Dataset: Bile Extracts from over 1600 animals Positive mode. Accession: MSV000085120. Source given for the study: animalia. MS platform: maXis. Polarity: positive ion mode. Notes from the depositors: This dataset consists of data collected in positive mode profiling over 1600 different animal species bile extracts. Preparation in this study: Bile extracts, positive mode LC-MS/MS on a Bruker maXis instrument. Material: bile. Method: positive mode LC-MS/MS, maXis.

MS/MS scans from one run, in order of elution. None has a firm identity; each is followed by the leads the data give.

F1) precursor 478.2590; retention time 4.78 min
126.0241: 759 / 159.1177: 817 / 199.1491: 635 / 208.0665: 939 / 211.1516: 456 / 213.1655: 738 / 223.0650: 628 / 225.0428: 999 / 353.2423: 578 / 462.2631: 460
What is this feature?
Ion formula probably C26H40NO5S+. Class: Steroids and steroid derivatives. Estimated probability 0.87.
Peak formulas, by exact mass: 223.0650: C8H15O5S+; 211.1516: C13H23S+; 199.1491: C15H19+; 159.1177: C12H15+

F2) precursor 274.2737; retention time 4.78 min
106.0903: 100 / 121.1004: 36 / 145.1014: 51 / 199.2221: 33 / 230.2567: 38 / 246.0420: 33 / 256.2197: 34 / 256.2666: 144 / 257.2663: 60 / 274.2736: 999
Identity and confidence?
Composition C16H36NO2+; not identified further. A better scan would help confirm this.

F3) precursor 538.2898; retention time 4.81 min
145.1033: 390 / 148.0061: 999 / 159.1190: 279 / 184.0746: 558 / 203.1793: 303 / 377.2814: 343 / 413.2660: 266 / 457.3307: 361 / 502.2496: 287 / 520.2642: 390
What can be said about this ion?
No annotation.
